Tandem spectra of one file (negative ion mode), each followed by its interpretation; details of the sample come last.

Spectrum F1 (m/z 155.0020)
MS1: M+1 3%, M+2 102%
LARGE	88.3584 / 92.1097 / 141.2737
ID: Ion formula probably C3H7O5S-. A better scan would help confirm this. RT = 728 s Collision energy 77.

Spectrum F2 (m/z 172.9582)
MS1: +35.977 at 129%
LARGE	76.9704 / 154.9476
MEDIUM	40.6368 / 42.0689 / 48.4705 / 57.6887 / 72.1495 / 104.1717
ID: Ion formula probably C2H5O5S2-. A better scan would help confirm this. RT = 729 s Collision energy 77.
Peaks:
76.9704: CHO2S- (CH4O3S lost)
154.9476: C2H3O4S2- (H2O lost)

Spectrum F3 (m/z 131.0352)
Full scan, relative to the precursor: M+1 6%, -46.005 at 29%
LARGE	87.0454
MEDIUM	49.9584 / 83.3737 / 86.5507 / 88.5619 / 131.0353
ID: The ion is C5H7O4-. A better scan would help confirm this. RT = 729 s Collision energy 77.
Peaks:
87.0454: C4H7O2- (CO2 lost)
131.0353: C5H7O4- (precursor)

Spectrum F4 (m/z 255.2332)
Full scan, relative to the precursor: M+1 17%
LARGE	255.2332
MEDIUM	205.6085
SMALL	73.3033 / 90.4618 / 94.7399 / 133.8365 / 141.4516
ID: The ion is C16H31O2-. A better scan would help confirm this. RT = 729 s Collision energy 77.

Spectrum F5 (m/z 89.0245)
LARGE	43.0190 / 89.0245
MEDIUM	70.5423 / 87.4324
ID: The ion is C3H5O3-. A better scan would help confirm this. RT = 730 s Collision energy 77.
Peaks:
43.0190: C2H3O- (CH2O2 lost)
89.0245: C3H5O3- (precursor)

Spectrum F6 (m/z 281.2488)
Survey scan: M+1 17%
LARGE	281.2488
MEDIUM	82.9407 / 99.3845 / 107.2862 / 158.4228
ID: The ion is C18H33O2-. A better scan would help confirm this. RT = 730 s Collision energy 77.

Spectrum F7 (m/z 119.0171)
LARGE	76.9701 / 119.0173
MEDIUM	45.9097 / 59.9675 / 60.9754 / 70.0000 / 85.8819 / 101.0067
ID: Ion formula probably C4H7O2S-. Likely class: Sulfonyls. RT = 730 s Collision energy 77.
Peaks:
60.9754: CHOS- (C3H6O lost)
76.9701: CHO2S- (C3H6 lost)
101.0067: C4H5OS- (H2O lost)
119.0173: C4H7O2S- (precursor)

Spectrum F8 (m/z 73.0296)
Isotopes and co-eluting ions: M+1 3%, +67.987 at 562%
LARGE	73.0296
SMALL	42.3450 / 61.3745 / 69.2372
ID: Ion formula probably C3H5O2-. A better scan would help confirm this. RT = 730 s Collision energy 77.

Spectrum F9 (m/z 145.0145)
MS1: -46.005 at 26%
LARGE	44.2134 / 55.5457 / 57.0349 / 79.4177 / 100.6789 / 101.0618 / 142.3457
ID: The ion is C5H5O5-. A better scan would help confirm this. Some main peaks are unassigned, so the spectrum may be mixed. RT = 731 s Collision energy 77.

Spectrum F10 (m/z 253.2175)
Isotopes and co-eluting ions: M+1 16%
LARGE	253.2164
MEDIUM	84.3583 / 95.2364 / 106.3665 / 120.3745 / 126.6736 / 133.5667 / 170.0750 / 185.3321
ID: The ion is C16H29O2-. A better scan would help confirm this. RT = 731 s Collision energy 77.

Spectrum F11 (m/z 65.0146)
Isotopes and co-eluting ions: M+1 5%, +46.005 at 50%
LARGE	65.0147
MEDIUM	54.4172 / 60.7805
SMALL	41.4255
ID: The ion is C3HN2-. A better scan would help confirm this. RT = 731 s Collision energy 77.

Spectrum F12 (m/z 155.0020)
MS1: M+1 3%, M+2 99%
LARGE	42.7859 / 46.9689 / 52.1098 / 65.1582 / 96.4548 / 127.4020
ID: Ion formula probably C3H7O5S-. A better scan would help confirm this. Some main peaks are unassigned, so the spectrum may be mixed. RT = 732 s Collision energy 77.

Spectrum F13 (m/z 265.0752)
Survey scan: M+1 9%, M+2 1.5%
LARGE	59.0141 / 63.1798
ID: Ion formula probably C10H17O6S-. A better scan would help confirm this. RT = 732 s Collision energy 77.
Peaks:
59.0141: C2H3O2-

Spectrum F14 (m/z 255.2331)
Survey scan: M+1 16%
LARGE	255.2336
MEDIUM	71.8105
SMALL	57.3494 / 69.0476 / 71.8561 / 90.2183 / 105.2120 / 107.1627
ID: The ion is C16H31O2-. A better scan would help confirm this. RT = 732 s Collision energy 77.

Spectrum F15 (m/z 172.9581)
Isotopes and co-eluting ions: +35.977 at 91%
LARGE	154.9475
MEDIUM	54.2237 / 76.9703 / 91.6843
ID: Ion formula probably C2H5O5S2-. A better scan would help confirm this. RT = 732 s Collision energy 77.
Peaks:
76.9703: CHO2S- (CH4O3S lost)
154.9475: C2H3O4S2- (H2O lost)

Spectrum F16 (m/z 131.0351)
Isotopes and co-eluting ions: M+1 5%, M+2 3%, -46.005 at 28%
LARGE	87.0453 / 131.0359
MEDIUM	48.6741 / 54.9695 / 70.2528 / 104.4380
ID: The ion is C5H7O4-. Likely class: Fatty Acyls. A better scan would help confirm this. RT = 732 s Collision energy 77.
Peaks:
87.0453: C4H7O2- (CO2 lost)
131.0359: C5H7O4- (precursor)

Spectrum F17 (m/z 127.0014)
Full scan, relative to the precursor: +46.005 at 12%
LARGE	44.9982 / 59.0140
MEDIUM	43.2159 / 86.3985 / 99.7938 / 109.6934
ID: Reads as salt cluster ion (C3H4O4Na-). RT = 733 s Collision energy 77.

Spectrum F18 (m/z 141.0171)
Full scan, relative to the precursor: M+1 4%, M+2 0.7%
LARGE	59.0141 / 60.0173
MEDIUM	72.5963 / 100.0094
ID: Ion formula probably C4H6NaO4-. Another ion of the same compound would help confirm this. Some main peaks are unassigned, so the spectrum may be mixed. RT = 733 s Collision energy 77.

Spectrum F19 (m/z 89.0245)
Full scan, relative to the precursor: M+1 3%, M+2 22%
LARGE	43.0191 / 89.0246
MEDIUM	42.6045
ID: The ion is C3H5O3-. A better scan would help confirm this. RT = 733 s Collision energy 77.
Peaks:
43.0191: C2H3O- (CH2O2 lost)
89.0246: C3H5O3- (precursor)

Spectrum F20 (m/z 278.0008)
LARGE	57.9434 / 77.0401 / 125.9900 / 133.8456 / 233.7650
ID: Likely inorganic or metal-containing ion. RT = 734 s Collision energy 77.

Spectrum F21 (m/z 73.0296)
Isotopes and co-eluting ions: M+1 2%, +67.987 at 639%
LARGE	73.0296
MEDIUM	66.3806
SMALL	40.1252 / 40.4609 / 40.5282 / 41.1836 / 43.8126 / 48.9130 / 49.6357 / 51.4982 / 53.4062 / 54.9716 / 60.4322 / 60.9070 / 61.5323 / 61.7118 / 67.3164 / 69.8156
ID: Ion formula probably C3H5O2-. RT = 734 s Collision energy 77.

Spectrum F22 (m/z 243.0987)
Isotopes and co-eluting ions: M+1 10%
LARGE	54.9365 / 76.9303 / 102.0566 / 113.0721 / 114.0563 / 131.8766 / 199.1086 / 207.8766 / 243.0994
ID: Ion C10H15N2O5-, likely [M-H]- of C10H16N2O5; structure open. RT = 734 s Collision energy 77.
Peaks:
102.0566: C4H8NO2-
113.0721: C5H9N2O-
114.0563: C5H8NO2-
199.1086: C9H15N2O3- (CO2 lost)
243.0994: C10H15N2O5- (precursor)
Structure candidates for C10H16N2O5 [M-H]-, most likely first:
Glu-Pro, NC(CCC(=O)O)C(=O)N1CCCC1C(=O)O: 0.06
gamma-Glutamylproline, NC(CCC(=O)N1CCCC1C(=O)O)C(=O)O: 0.04
NCC1CC1C(=O)NC(CCC(=O)O)C(=O)O (in silico): 0.03
not listed: 0.87

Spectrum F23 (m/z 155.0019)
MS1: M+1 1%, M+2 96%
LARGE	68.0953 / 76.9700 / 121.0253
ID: Ion formula probably C3H7O5S-. A better scan would help confirm this. RT = 735 s Collision energy 77.

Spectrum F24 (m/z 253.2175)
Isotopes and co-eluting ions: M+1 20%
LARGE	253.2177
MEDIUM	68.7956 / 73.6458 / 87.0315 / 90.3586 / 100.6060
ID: The ion is C16H29O2-. A better scan would help confirm this. RT = 735 s Collision energy 77.

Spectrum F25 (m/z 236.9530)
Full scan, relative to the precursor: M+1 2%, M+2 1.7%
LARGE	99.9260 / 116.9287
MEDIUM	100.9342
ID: Likely inorganic or metal-containing ion. A better scan would help confirm this. RT = 735 s Collision energy 77.

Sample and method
Species: Escherichia coli
Instrument: Thermo Orbitrap Exploris 240
Dose: 4x MIC
Material: bacterial cell pellet
Strain: clinical isolate
Time: 0 h
Project: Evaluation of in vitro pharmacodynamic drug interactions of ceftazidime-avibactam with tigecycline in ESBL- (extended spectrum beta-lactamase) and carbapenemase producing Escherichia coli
